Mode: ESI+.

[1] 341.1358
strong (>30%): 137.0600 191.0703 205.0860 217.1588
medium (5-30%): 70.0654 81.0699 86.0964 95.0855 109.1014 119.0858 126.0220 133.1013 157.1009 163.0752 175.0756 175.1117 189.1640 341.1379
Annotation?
By mass alone: 157.1009 C12H13+, 133.1013 C10H13+, 119.0858 C9H11+, 95.0855 C7H11+, 86.0964 C5H12N+. Commonly read as 86.0964 (leucine or isoleucine immonium), though other structures fit. RT 180 s.

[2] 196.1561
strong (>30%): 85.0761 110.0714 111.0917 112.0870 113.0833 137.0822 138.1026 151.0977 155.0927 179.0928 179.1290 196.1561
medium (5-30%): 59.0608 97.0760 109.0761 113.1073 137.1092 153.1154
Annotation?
Losses from the precursor: NH3 to 179.1290, C2H7N to 151.0977, C3H9N to 137.0822. Best ion formula, uncertain: C9H18N5+. Confidence 0.88. RT 411 s.

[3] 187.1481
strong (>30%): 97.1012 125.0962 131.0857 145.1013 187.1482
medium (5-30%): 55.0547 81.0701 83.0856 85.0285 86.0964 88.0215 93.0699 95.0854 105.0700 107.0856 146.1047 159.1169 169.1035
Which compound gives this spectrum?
Losses from the precursor: C2H4 to 159.1169, C3H6 to 145.1013, C4H8 to 131.0857. By mass alone: 159.1169 C12H15+, 145.1013 C11H13+, 131.0857 C10H11+, 105.0700 C8H9+, 83.0856 C6H11+. RT 168 s.

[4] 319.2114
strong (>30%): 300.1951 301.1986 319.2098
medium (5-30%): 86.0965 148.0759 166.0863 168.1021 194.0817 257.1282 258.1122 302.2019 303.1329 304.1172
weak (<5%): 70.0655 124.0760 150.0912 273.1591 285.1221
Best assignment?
Formula candidates: C16H31O6+ (28% of fragment height). Top candidate: [M+H]+ of C16H30O6. RT 170 s.

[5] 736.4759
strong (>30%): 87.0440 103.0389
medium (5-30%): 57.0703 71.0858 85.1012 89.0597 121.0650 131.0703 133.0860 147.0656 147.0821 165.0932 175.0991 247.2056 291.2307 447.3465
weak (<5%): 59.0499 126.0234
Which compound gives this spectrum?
By mass alone: 103.0389 C4H7O3+, 89.0597 C4H9O2+, 87.0440 C4H7O2+, 85.1012 C6H13+, 71.0858 C5H11+. Commonly read as 89.0597 (polyethylene glycol unit), though other structures fit. RT 325 s.

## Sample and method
Organism: Mus musculus
MS platform: Q-Exactive
Preparation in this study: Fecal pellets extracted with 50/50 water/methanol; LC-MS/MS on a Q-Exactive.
Cage: 3
Time: collection 9
Setting: On counter
Material: feces
Extract: 50/50 water/methanol
Genotype: LDLR knockout
Treatment: room air control
Dose: 8 weeks
Latitude and longitude as deposited: 32.84 N, 117.26 W
Medium: high-fat diet
Project: Mouse Fecal Metabolites
